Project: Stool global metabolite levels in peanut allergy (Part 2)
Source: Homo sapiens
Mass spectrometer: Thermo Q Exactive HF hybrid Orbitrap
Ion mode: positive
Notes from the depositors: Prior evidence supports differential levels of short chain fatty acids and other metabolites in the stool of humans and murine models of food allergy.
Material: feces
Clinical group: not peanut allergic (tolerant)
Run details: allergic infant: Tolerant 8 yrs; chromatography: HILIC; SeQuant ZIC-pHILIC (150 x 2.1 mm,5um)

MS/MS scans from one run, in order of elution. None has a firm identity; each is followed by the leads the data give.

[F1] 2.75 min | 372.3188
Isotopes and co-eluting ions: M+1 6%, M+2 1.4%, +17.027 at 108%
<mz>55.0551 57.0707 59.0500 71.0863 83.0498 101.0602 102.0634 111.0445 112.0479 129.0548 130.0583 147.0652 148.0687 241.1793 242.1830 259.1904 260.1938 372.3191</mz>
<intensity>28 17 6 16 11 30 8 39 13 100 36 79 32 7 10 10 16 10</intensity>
Likely Di(2-ethylhexyl) adipate, CCCCC(CC)COC(=O)CCCCC(=O)OCC(CC)CCCC (C22H42O4, [M+H]+). What was isolated is the M+1 isotope of that ion.

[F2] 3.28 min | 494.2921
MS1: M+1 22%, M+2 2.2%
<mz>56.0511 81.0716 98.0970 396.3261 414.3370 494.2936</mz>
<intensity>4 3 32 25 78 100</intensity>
Ion C27H44NO5S+, likely [M+H]+ of C27H43NO5S; structure open.
Peak assignments: 98.0970 = C6H12N+; 396.3261 = C27H42NO+ (loss of H2O4S); 414.3370 = C27H44NO2+ (loss of SO3); 494.2936 = precursor
Structure candidates for C27H43NO5S [M+H]+, most likely first: 0.10 CC1CCC2C(C)C3CCC4C(CC5C4CC(=O)C4CC(OS(=O)(=O)O)CCC45C)C3CN2C1 (in silico); 0.03 CC1CCC2C(C)C3CCC4C(CC5C4CC(OS(=O)(=O)O)C4CC(=O)CCC45C)C3CN2C1 (in silico); 0.87 something else

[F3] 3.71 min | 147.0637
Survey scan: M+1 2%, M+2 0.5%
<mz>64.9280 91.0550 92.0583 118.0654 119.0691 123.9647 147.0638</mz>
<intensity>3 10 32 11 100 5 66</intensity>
Ion formula C9H8NO+; adduct and structure open. What was isolated is the M+1 isotope of that ion.

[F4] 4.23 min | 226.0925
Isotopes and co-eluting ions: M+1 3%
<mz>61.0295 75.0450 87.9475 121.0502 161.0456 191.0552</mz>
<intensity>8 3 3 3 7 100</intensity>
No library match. Formula: undetermined. Mass differences fit H2O + NH3 to 191.0552. By mass alone: 61.0295 C2H5O2+.

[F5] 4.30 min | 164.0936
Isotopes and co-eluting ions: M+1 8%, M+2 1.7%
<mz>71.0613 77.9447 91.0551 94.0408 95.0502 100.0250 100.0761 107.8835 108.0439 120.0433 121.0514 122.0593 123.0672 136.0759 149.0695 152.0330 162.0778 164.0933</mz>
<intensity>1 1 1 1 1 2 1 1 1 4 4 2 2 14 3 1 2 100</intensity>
[M+H]+ of C7H9N5; best candidate, uncertain: 6-dimethylaminopurine, CN(C)c1ncnc2nc[nH]c12.

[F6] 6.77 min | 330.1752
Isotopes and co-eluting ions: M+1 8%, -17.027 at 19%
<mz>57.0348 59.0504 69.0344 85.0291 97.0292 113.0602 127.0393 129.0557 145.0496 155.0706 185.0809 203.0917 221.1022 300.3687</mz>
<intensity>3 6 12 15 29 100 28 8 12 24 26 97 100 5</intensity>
Ion C12H28NO9+, likely [M+NH4]+ of C12H24O9; structure open. This scan alone may not settle the call.
Peak assignments: 69.0344 = C4H5O+; 85.0291 = C4H5O2+; 97.0292 = C5H5O2+; 113.0602 = C6H9O2+; 127.0393 = C6H7O3+; 129.0557 = C6H9O3+; 145.0496 = C6H9O4+ (loss of C6H19NO5); 155.0706 = C8H11O3+ (loss of C4H17NO6); 185.0809 = C9H13O4+ (loss of C3H15NO5); 203.0917 = C9H15O5+ (loss of C3H13NO4); 221.1022 = C9H17O6+ (loss of C3H11NO3)

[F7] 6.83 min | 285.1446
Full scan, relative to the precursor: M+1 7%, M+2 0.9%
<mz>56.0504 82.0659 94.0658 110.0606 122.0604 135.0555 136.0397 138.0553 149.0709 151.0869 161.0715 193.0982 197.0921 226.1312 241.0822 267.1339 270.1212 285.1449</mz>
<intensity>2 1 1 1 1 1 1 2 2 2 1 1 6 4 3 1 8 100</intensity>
[M+H]+ of C13H20N2O5; best candidate, uncertain: Palythene, CC=CNC1=C(OC)C(=NCC(=O)O)CC(O)(CO)C1. Likely class: Carboxylic acids and derivatives.
Peak assignments: 56.0504 = C3H6N+; 82.0659 = C5H8N+; 94.0658 = C6H8N+ (loss of C7H13NO5); 110.0606 = C6H8NO+ (loss of C7H13NO4); 122.0604 = C7H8NO+ (loss of C6H13NO4); 135.0555 = C7H7N2O+ (loss of C6H14O4); 136.0397 = C7H6NO2+ (loss of C6H15NO3); 138.0553 = C7H8NO2+ (loss of C6H13NO3); 149.0709 = C8H9N2O+ (loss of C5H12O4); 151.0869 = C8H11N2O+ (loss of C5H10O4); 193.0982 = C10H13N2O2+ (loss of C3H8O3); 197.0921 = C9H13N2O3+ (loss of C4H8O2); 226.1312 = C11H18N2O3+•; 241.0822 = C10H13N2O5+ (loss of C3H8); 267.1339 = C13H19N2O4+ (loss of H2O); 270.1212 = C12H18N2O5+•; 285.1449 = precursor
Structure candidates for C13H20N2O5 [M+H]+, most likely first: 0.60 Palythene, CC=CNC1=C(OC)C(=NCC(=O)O)CC(O)(CO)C1; 0.40 something else

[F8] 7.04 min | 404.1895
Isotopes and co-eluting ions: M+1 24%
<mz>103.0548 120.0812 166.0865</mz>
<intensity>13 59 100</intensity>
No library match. Candidate ion formulas, none certain: C22H30NO4S+, score 0.58; C18H30NO9+, score 0.14; C16H31NNaO9+, score 0.12. The first would be C22H29NO4S as [M+H]+. Assuming C22H30NO4S+: peaks explained: 166.0865 C9H12NO2+, 120.0812 C8H10N+, 103.0548 C8H7+.

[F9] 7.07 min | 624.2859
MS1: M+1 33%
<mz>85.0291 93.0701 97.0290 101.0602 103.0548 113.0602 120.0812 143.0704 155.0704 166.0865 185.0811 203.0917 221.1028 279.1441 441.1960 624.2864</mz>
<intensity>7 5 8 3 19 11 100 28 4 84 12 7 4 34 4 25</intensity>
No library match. Candidate ion formulas, none certain: C27H46NO15+, score 0.52. The first would be C27H42O15 as [M+NH4]+. Assuming C27H46NO15+: assigned ions: 441.1960 C18H33O12+, 279.1441 C12H23O7+, 221.1028 C9H17O6+, 203.0917 C9H15O5+, 185.0811 C9H13O4+, 166.0865 C9H12NO2+, 155.0704 C8H11O3+, 143.0704 C7H11O3+, 113.0602 C6H9O2+, 103.0548 C8H7+, 97.0290 C5H5O2+, 93.0701 C7H9+, 85.0291 C4H5O2+.

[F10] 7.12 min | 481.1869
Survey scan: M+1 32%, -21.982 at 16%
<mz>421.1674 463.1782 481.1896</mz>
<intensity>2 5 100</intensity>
Best ion formula, uncertain: C18H34NaO13+.
Peak assignments: 421.1674 = C16H30NaO11+ (loss of C2H4O2); 463.1782 = C18H32NaO12+ (loss of H2O); 481.1896 = precursor

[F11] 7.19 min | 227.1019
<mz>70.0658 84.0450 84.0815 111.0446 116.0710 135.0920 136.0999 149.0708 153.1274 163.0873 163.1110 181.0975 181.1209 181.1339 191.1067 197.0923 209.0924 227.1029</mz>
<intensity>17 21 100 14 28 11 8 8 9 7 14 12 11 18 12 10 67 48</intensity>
Best ion formula, uncertain: C10H15N2O4+. The spectrum may be mixed.
Peak assignments: 70.0658 = C4H8N+ (loss of C6H7NO4); 84.0450 = C4H6NO+ (loss of C6H9NO3); 84.0815 = C5H10N+ (loss of C5H5NO4); 111.0446 = C6H7O2+ (loss of C4H8N2O2); 116.0710 = C5H10NO2+ (loss of C5H5NO2); 135.0920 = C8H11N2+ (loss of C2H4O4); 149.0708 = C8H9N2O+ (loss of C2H6O3); 163.0873 = C9H11N2O+ (loss of CH2O2 + H2O); 181.0975 = C9H13N2O2+ (loss of CH2O2); 197.0923 = C9H13N2O3+ (loss of CH2O); 209.0924 = C10H13N2O3+ (loss of H2O); 227.1029 = precursor

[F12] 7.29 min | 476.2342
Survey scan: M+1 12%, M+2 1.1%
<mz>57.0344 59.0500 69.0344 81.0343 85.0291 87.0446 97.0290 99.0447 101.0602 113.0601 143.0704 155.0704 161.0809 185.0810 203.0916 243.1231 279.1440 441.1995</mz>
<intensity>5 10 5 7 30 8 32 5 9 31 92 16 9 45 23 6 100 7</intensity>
Ion C18H38NO13+, likely [M+NH4]+ of C18H34O13; structure open.
Peak assignments: 57.0344 = C3H5O+; 59.0500 = C3H7O+; 69.0344 = C4H5O+; 81.0343 = C5H5O+; 85.0291 = C4H5O2+; 87.0446 = C4H7O2+; 97.0290 = C5H5O2+; 99.0447 = C5H7O2+; 101.0602 = C5H9O2+; 113.0601 = C6H9O2+; 143.0704 = C7H11O3+; 155.0704 = C8H11O3+; 161.0809 = C7H13O4+; 185.0810 = C9H13O4+; 203.0916 = C9H15O5+; 243.1231 = C12H19O5+; 279.1440 = C12H23O7+ (loss of C6H15NO6); 441.1995 = C18H33O12+ (loss of H2O + NH3)

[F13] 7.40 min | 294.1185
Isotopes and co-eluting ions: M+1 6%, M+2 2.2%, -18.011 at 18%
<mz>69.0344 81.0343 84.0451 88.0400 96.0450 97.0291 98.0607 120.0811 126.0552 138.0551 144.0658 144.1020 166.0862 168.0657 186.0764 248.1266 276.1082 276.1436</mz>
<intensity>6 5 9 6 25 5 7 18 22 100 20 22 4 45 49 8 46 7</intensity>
Likely N-Acetylmuramic Acid, CC(=O)NC1C(O)OC(CO)C(O)C1OC(C)C(=O)O or a close isomer (C11H19NO8, [M+H]+).
Peak assignments: 69.0344 = C4H5O+; 81.0343 = C5H5O+; 84.0451 = C4H6NO+; 88.0400 = C3H6NO2+; 96.0450 = C5H6NO+ (loss of C6H14O7); 97.0291 = C5H5O2+ (loss of C6H15NO6); 98.0607 = C5H8NO+ (loss of C6H12O7); 120.0811 = C8H10N+ (loss of C3H10O8); 126.0552 = C6H8NO2+ (loss of C5H12O6); 138.0551 = C7H8NO2+ (loss of C4H12O6); 144.0658 = C6H10NO3+ (loss of C5H10O5); 144.1020 = C7H14NO2+ (loss of C4H6O6); 168.0657 = C8H10NO3+ (loss of C3H10O5); 186.0764 = C8H12NO4+ (loss of C3H8O4); 276.1082 = C11H18NO7+ (loss of H2O)
Structure candidates for C11H19NO8 [M+H]+, most likely first: 0.62 N-Acetylmuramic Acid, CC(=O)NC1C(O)OC(CO)C(O)C1OC(C)C(=O)O; 0.38 something else

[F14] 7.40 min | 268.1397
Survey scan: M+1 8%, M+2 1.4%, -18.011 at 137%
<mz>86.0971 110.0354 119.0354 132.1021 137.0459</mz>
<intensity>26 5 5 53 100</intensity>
Ion C11H18N5O3+, likely [M+H]+ of C11H17N5O3; structure open.
Peak assignments: 86.0971 = C5H12N+ (loss of C6H6N4O3); 110.0354 = C4H4N3O+ (loss of C7H14N2O2); 119.0354 = C5H3N4+ (loss of C6H15NO3); 132.1021 = C6H14NO2+ (loss of C5H4N4O); 137.0459 = C5H5N4O+ (loss of C6H13NO2)

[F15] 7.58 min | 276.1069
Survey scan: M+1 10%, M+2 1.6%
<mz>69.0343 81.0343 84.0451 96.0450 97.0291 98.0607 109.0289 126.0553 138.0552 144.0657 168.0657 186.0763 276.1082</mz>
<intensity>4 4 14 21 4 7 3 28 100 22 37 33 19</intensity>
Likely N-Acetylmuramic Acid, CC(=O)NC1C(O)OC(CO)C(O)C1OC(C)C(=O)O or a close isomer (C11H19NO8, [M+H-H2O]+). Likely class: Organooxygen compounds.
Peak assignments: 69.0343 = C4H5O+; 84.0451 = C4H6NO+ (loss of C7H12O6); 96.0450 = C5H6NO+ (loss of C6H12O6); 97.0291 = C5H5O2+ (loss of C6H13NO5); 98.0607 = C5H8NO+ (loss of C6H10O6); 126.0553 = C6H8NO2+ (loss of C5H10O5); 138.0552 = C7H8NO2+ (loss of C4H10O5); 144.0657 = C6H10NO3+ (loss of C5H8O4); 168.0657 = C8H10NO3+ (loss of C3H8O4); 186.0763 = C8H12NO4+ (loss of C3H6O3); 276.1082 = precursor
Structure candidates, most likely first: 0.41 N-Acetylmuramic Acid, CC(=O)NC1C(O)OC(CO)C(O)C1OC(C)C(=O)O as [M+H-H2O]+; 0.13 CC(O)=NC1C2OCC(O2)C(O)C1OC(C)C(=O)O as [M+H]+; 0.46 something else

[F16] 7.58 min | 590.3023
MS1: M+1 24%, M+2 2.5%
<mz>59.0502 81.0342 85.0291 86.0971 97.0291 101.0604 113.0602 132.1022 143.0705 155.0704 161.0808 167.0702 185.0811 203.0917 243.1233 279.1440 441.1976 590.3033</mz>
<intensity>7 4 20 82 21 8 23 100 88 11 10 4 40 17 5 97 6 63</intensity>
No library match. Candidate ion formulas, none certain: C24H48NO15+, score 0.33. By mass alone: 113.0602 C6H9O2+, 101.0604 C5H9O2+, 97.0291 C5H5O2+, 86.0971 C5H12N+, 85.0291 C4H5O2+, 59.0502 C3H7O+. Possible markers: 86.0971 (leucine or isoleucine immonium).

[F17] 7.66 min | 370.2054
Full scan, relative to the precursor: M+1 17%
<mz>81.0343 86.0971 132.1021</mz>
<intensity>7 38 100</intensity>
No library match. Candidate ion formulas, none certain: C19H32NO4S+, score 0.66; C15H32NO9+, score 0.15. The first would be C19H31NO4S as [M+H]+. Assuming C19H32NO4S+: main product ions: 132.1021 C6H14NO2+, 86.0971 C5H12N+, 81.0343 C5H5O+.

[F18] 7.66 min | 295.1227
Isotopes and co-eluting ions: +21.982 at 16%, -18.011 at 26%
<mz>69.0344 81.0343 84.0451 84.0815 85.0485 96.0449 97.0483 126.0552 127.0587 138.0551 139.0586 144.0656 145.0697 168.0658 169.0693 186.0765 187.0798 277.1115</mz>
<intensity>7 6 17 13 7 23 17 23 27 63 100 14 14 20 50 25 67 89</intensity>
Ion formula C11H20NO8+; adduct and structure open. What was isolated is the M+1 isotope of that ion.

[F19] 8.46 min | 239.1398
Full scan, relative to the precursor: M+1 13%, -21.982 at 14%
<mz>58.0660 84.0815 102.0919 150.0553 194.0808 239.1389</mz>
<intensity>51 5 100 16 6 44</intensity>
Ion C12H19N2O3+, likely [M+H]+ of C12H18N2O3; structure open.
Peak assignments: 58.0660 = C3H8N+ (loss of C9H11NO3); 84.0815 = C5H10N+ (loss of C7H9NO3); 102.0919 = C5H12NO+ (loss of C7H7NO2); 150.0553 = C8H8NO2+ (loss of C4H11NO); 194.0808 = C10H12NO3+ (loss of C2H7N); 239.1389 = precursor
Structure candidates for C12H18N2O3 [M+H]+, most likely first: 0.18 1-(1,3-benzodioxol-5-ylamino)-3-(dimethylamino)propan-2-ol, CN(C)CC(O)CNc1ccc2c(c1)OCO2; 0.82 something else

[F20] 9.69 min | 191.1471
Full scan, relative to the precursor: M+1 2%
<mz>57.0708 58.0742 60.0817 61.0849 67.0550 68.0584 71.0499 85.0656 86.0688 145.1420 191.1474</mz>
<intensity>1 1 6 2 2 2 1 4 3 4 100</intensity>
Ion formula C9H20NO3+; adduct and structure open. What was isolated is the M+1 isotope of that ion.

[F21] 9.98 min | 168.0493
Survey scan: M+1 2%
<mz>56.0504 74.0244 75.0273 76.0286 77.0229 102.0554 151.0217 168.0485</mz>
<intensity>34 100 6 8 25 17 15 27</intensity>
[M+H]+ of C5H11NO3S; best candidate, uncertain: Methionine sulfoxide, C[S+]([O-])CCC(N)C(=O)O. What was isolated is the M+2 isotope of that ion.

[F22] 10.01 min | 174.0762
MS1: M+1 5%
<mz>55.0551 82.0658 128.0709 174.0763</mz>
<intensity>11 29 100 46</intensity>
Ion C7H12NO4+, likely [M+H]+ of C7H11NO4; structure open. Likely class: Carboxylic acids and derivatives.
Peak assignments: 55.0551 = C4H7+ (loss of C3H5NO4); 82.0658 = C5H8N+ (loss of C2H4O4); 128.0709 = C6H10NO2+ (loss of CH2O2); 174.0763 = precursor
Structure candidates for C7H11NO4 [M+H]+, most likely first: 0.07 ACPD, NC1(C(=O)O)CCC(C(=O)O)C1; 0.03 3-methylpyrrolidine-2,5-dicarboxylic acid, CC1CC(C(=O)O)NC1C(=O)O; 0.03 CC1(C(=O)O)CCC(C(=O)O)N1 (in silico); 0.87 something else

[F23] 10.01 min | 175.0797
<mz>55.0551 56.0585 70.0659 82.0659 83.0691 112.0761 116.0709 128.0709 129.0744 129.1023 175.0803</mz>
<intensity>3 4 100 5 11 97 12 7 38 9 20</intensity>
Ion C7H12NO4+, likely [M+H]+ of C7H11NO4; structure open. Likely class: Carboxylic acids and derivatives. What was isolated is the M+1 isotope of that ion. The spectrum may be mixed.

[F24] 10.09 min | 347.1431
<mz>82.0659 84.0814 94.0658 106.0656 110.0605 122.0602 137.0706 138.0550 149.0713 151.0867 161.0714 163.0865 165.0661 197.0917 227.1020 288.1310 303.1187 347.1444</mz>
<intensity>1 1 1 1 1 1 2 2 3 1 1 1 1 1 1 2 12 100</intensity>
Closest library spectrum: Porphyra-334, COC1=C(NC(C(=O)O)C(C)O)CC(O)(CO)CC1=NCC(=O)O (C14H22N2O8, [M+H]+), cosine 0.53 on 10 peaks; too weak to name it. Candidate ion formulas, none certain: C14H23N2O8+, score 0.10. By mass alone: 110.0605 C6H8NO+, 106.0656 C7H8N+, 94.0658 C6H8N+, 84.0814 C5H10N+, 82.0659 C5H8N+. The spectrum may be mixed.

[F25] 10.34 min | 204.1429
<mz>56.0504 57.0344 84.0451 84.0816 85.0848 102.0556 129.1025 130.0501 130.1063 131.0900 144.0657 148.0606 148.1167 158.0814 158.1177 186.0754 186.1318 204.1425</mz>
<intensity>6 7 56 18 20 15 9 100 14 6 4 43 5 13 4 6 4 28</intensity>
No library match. Formula: undetermined. By mass alone: 84.0816 C5H10N+, 57.0344 C3H5O+, 56.0504 C3H6N+. Possible markers: 84.0816 (lysine or pipecolate immonium). The spectrum may be mixed.
